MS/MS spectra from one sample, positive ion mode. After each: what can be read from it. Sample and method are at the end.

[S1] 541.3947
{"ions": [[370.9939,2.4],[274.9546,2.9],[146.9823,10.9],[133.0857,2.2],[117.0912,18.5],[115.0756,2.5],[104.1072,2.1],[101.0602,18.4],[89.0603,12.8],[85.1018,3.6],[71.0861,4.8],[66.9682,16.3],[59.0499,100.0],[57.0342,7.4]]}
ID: [M+H]+ of C27H56O10; best candidate, uncertain: PPG (9), CC(O)COC(C)COC(C)COC(C)COC(C)COC(C)COC(C)COC(C)COC(C)CO. Likely class: Organooxygen compounds. RT 17.0 min.
Peaks:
  57.0342 C3H5O+
  59.0499 C3H7O+
  71.0861 C5H11+
  89.0603 C4H9O2+
  101.0602 C5H9O2+
  117.0912 C6H13O2+
Ranked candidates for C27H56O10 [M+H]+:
  PPG (9), CC(O)COC(C)COC(C)COC(C)COC(C)COC(C)COC(C)COC(C)COC(C)CO: 0.69
  something else: 0.31

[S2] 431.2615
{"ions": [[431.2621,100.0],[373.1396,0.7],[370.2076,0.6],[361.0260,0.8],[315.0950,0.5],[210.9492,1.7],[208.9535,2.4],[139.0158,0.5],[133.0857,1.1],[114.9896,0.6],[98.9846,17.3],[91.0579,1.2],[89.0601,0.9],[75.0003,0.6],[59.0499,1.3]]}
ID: Ion C20H40NaO8+, likely [M+Na]+ of C20H40O8; structure open. Likely class: Carboxylic acids and derivatives. This ion alone may not settle the call. RT 17.0 min.
Peaks:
  59.0499 C3H7O+
  89.0601 C4H9O2+
  133.0857 C6H13O3+
  431.2621 precursor

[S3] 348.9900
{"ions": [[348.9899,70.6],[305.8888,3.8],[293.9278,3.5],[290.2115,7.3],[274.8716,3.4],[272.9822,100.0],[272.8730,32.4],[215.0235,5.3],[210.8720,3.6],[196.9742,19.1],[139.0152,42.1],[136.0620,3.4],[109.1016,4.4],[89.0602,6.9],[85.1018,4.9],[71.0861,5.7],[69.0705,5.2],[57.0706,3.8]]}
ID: Likely Tris(1-chloro-2-propyl)phosphate, CC(CCl)OP(=O)(OC(C)CCl)OC(C)CCl or a close isomer (C9H18Cl3O4P, [M+Na]+). Likely class: Organic phosphoric acids and derivatives. RT 17.1 min.
Peaks:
  69.0705 C5H9+
  71.0861 C5H11+
  85.1018 C6H13+
  109.1016 C8H13+
  348.9899 precursor
Ranked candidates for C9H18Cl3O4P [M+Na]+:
  Tris(1-chloro-2-propyl)phosphate, CC(CCl)OP(=O)(OC(C)CCl)OC(C)CCl: 0.48
  Tris(3-chloropropyl) phosphate, O=P(OCCCCl)(OCCCCl)OCCCCl: 0.09
  Tris(2-chloropropyl) phosphate, CC(Cl)COP(=O)(OCC(C)Cl)OCC(C)Cl: 0.06
  bis(1-chloropropan-2-yl) 2-chloropropyl phosphate, CC(Cl)COP(=O)(OC(C)CCl)OC(C)CCl: 0.05
  something else: 0.32

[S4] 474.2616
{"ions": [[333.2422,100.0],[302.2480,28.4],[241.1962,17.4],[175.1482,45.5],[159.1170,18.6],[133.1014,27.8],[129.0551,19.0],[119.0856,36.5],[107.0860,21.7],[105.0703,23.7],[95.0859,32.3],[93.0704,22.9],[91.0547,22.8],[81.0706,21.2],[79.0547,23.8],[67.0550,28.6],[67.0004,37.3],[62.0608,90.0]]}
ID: Composition C23H41NO7P+; not identified further. Likely class: Glycerophospholipids. RT 16.9 min.
Peaks:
  62.0608 C2H8NO+
  67.0550 C5H7+
  79.0547 C6H7+
  81.0706 C6H9+
  91.0547 C7H7+
  93.0704 C7H9+
  95.0859 C7H11+
  105.0703 C8H9+
  107.0860 C8H11+
  119.0856 C9H11+
  129.0551 C6H9O3+
  133.1014 C10H13+
  159.1170 C12H15+
  175.1482 C13H19+
  241.1962 C18H25+
  302.2480 C20H32NO+ (C3H9O6P lost)

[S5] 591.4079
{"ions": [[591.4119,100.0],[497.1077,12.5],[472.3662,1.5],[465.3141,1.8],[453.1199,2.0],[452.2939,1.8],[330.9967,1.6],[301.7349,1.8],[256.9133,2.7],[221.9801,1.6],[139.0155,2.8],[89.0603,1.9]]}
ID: Tentative composition C29H60NaO10+. This ion alone may not settle the call. RT 16.9 min.

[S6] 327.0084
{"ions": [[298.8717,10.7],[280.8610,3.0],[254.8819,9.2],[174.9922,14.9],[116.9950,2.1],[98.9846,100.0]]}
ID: Tentative composition C9H19Cl3O4P+. Likely class: Organic phosphoric acids and derivatives. RT 16.9 min.
Ranked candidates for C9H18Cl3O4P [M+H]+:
  Tris(1-chloro-2-propyl)phosphate, CC(CCl)OP(=O)(OC(C)CCl)OC(C)CCl: 0.22
  something else: 0.78

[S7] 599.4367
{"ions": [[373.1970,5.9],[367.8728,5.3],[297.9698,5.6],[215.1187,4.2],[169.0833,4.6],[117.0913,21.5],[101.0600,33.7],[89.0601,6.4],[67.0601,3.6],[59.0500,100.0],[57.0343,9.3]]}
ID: [M+H]+ of C30H62O11; a weak lead is CC(O)COC(C)COC(C)COC(C)COC(C)COCC(C)OCC(C)OCC(C)OCC(C)OCC(C)O or something close to it. Likely class: Organooxygen compounds. RT 17.1 min.
Peaks:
  57.0343 C3H5O+
  59.0500 C3H7O+
  89.0601 C4H9O2+
  101.0600 C5H9O2+
  117.0913 C6H13O2+
Ranked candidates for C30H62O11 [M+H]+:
  PPG (10), CC(O)COC(C)COC(C)COC(C)COC(C)COC(C)COC(C)COC(C)COC(C)COC(C)CO: 0.30
  CC(O)COC(C)COC(C)COC(C)COC(C)COCC(C)OCC(C)OCC(C)OCC(C)OCC(C)O: 0.13
  something else: 0.57

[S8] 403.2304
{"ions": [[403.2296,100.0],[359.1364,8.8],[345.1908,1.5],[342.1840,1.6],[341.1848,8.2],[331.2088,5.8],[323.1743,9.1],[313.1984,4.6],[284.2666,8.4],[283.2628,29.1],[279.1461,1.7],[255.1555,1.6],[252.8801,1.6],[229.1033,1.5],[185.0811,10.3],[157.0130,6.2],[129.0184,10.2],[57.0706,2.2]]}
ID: By mass alone: 129.0184 C5H5O4+, 57.0706 C4H9+. No formula scored well. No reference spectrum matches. RT 17.0 min.

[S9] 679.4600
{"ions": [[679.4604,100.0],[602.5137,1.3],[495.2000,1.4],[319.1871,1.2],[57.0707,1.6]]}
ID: Tentative composition C33H68NaO12+. This ion alone may not settle the call. RT 16.9 min.

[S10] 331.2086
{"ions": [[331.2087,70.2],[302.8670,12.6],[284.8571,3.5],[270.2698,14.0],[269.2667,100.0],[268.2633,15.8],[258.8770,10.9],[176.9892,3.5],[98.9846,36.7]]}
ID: Composition C15H32NaO6+; not identified further. This ion alone may not settle the call. Some main peaks are unassigned, so the spectrum may be mixed. RT 17.0 min.

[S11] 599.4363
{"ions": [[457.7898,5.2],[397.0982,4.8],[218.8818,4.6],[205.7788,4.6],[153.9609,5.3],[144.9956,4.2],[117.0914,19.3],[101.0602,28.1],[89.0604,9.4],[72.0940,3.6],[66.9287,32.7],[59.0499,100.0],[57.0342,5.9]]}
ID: [M+H]+ of C30H62O11; a weak lead is CC(O)COC(C)COC(C)COC(C)COC(C)COCC(C)OCC(C)OCC(C)OCC(C)OCC(C)O or something close to it. Likely class: Organooxygen compounds. RT 17.0 min.
Peaks:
  57.0342 C3H5O+
  59.0499 C3H7O+
  89.0604 C4H9O2+
  101.0602 C5H9O2+
  117.0914 C6H13O2+
Ranked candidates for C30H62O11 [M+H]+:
  PPG (10), CC(O)COC(C)COC(C)COC(C)COC(C)COC(C)COC(C)COC(C)COC(C)COC(C)CO: 0.30
  CC(O)COC(C)COC(C)COC(C)COC(C)COCC(C)OCC(C)OCC(C)OCC(C)OCC(C)O: 0.13
  something else: 0.57

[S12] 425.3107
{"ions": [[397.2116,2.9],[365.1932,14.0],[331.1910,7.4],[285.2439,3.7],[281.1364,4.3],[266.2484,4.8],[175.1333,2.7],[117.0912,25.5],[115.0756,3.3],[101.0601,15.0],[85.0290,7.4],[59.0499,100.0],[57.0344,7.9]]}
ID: Likely PPG (7), CC(O)COC(C)COC(C)COC(C)COC(C)COC(C)COC(C)CO (C21H44O8, [M+H]+). Likely class: Organooxygen compounds. RT 17.0 min.
Peaks:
  57.0344 C3H5O+
  59.0499 C3H7O+
  85.0290 C4H5O2+
  101.0601 C5H9O2+
  117.0912 C6H13O2+
Ranked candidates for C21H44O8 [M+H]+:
  PPG (7), CC(O)COC(C)COC(C)COC(C)COC(C)COC(C)COC(C)CO: 0.71
  something else: 0.29

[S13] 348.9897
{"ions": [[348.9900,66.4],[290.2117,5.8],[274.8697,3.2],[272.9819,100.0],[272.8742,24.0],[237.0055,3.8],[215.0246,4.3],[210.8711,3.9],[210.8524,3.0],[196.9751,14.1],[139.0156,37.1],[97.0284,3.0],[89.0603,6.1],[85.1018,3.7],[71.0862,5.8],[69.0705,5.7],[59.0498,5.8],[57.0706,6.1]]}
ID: Composition C9H18Cl3NaO4P+; not identified further. RT 16.9 min.

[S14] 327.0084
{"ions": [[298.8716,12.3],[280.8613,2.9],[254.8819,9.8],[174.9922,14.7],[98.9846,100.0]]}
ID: Tentative composition C9H19Cl3O4P+. Likely class: Organic phosphoric acids and derivatives. RT 17.1 min.
Ranked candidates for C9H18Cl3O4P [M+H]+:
  Tris(1-chloro-2-propyl)phosphate, CC(CCl)OP(=O)(OC(C)CCl)OC(C)CCl: 0.22
  something else: 0.78

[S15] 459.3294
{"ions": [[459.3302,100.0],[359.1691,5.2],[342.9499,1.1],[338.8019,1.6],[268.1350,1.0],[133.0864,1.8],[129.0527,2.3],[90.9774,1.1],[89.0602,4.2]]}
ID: Tentative composition C23H48NaO7+. RT 17.1 min.

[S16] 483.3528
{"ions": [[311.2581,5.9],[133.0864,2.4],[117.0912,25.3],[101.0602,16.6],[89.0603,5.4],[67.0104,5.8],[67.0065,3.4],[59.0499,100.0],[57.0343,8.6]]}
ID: [M+H]+ of C24H50O9; best candidate, uncertain: PPG (8), CC(O)COC(C)COC(C)COC(C)COC(C)COC(C)COC(C)COC(C)CO. RT 16.9 min.
Peaks:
  57.0343 C3H5O+
  59.0499 C3H7O+
  89.0603 C4H9O2+
  101.0602 C5H9O2+
  117.0912 C6H13O2+
Ranked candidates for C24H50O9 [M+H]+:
  PPG (8), CC(O)COC(C)COC(C)COC(C)COC(C)COC(C)COC(C)COC(C)CO: 0.58
  something else: 0.42

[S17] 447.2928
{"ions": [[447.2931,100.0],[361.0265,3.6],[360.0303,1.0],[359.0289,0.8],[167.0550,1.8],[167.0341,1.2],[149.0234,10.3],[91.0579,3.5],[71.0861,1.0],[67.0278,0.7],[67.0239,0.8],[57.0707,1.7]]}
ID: Composition C21H44NaO8+; not identified further. This ion alone may not settle the call. RT 16.9 min.

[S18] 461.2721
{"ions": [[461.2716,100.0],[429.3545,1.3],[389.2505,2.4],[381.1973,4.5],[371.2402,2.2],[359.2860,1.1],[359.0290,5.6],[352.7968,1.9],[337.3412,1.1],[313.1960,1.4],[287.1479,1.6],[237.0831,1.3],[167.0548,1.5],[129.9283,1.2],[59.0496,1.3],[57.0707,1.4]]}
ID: Tentative composition C21H42NaO9+. This scan alone may not settle the call. RT 17.0 min.

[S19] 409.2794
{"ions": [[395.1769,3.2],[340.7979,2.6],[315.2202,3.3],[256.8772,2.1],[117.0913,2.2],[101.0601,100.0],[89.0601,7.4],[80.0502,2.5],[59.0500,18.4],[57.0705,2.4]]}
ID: Ion C20H41O8+, likely [M+H]+ of C20H40O8; structure open. RT 16.9 min.
Peaks:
  59.0500 C3H7O+
  89.0601 C4H9O2+
  101.0601 C5H9O2+
Ranked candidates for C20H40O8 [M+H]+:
  CC(=O)OCC(C)OCC(C)OCC(C)OCC(C)OCC(C)OCC(C)O (in silico): 0.05
  CC(=O)OC(C)COC(C)COC(C)COC(C)COC(C)COC(C)CO (in silico): 0.05
  something else: 0.90

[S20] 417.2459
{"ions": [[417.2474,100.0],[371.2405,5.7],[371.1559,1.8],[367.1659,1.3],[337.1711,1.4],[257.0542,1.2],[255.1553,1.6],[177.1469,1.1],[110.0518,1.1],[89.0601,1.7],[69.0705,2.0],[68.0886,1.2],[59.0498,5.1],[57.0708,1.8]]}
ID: By mass alone: 89.0601 C4H9O2+, 69.0705 C5H9+, 59.0498 C3H7O+. Commonly read as 89.0601 (polyethylene glycol unit), though other structures fit. Formula candidates: C25H37O3S+ 0.21. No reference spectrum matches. RT 17.1 min.

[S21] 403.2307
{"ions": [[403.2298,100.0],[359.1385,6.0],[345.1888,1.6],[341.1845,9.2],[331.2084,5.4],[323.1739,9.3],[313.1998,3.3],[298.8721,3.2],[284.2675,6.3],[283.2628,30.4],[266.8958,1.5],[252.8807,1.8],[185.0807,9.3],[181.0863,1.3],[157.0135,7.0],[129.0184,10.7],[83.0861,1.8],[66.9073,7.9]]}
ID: By mass alone: 157.0135 C6H5O5+, 129.0184 C5H5O4+, 83.0861 C6H11+. No formula scored well. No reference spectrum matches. RT 17.1 min.

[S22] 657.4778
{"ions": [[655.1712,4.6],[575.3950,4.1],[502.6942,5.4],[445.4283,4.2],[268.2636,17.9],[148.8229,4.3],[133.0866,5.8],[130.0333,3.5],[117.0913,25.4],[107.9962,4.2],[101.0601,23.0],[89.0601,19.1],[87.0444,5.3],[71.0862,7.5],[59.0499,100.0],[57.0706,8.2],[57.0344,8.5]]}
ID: [M+H]+ of C33H68O12; best candidate, uncertain: PPG (11), CC(O)COC(C)COC(C)COC(C)COC(C)COC(C)COC(C)COC(C)COC(C)COC(C)COC(C)CO. Likely class: Organooxygen compounds. RT 16.9 min.
Peaks:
  57.0344 C3H5O+
  57.0706 C4H9+
  59.0499 C3H7O+
  71.0862 C5H11+
  87.0444 C4H7O2+
  89.0601 C4H9O2+
  101.0601 C5H9O2+
  117.0913 C6H13O2+
  133.0866 C6H13O3+
Ranked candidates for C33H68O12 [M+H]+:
  PPG (11), CC(O)COC(C)COC(C)COC(C)COC(C)COC(C)COC(C)COC(C)COC(C)COC(C)COC(C)CO: 0.67
  something else: 0.33

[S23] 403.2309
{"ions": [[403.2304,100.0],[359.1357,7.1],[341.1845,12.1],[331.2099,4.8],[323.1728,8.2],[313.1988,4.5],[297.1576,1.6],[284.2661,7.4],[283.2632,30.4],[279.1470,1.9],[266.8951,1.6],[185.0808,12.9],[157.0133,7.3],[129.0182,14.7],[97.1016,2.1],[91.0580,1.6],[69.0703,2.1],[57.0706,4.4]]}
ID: By mass alone: 97.1016 C7H13+, 69.0703 C5H9+, 57.0706 C4H9+. No formula scored well. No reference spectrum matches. RT 16.9 min.

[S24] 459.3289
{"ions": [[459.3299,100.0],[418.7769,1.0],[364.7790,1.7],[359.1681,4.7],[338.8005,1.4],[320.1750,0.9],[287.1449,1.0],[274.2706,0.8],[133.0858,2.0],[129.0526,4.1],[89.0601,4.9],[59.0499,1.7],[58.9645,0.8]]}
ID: Tentative composition C23H48NaO7+. RT 17.0 min.
Peaks:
  59.0499 C3H7O+
  89.0601 C4H9O2+
  129.0526 C4H10NaO3+
  133.0858 C6H13O3+
  459.3299 precursor

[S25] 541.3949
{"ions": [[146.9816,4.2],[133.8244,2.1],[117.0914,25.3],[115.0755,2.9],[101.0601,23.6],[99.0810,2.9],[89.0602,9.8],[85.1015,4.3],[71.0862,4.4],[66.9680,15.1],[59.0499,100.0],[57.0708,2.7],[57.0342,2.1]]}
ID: [M+H]+ of C27H56O10; best candidate, uncertain: PPG (9), CC(O)COC(C)COC(C)COC(C)COC(C)COC(C)COC(C)COC(C)COC(C)CO. Likely class: Organooxygen compounds. RT 17.1 min.
Peaks:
  59.0499 C3H7O+
  71.0862 C5H11+
  85.1015 C6H13+
  89.0602 C4H9O2+
  101.0601 C5H9O2+
  117.0914 C6H13O2+
Ranked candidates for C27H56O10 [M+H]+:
  PPG (9), CC(O)COC(C)COC(C)COC(C)COC(C)COC(C)COC(C)COC(C)COC(C)CO: 0.69
  something else: 0.31

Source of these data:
Source: Vulcanidas insolatus
Acquired on: Q Exactive
Preparation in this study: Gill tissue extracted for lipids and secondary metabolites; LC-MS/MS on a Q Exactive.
Material: gill tissue
Study: Bathymodiolus comp
MassIVE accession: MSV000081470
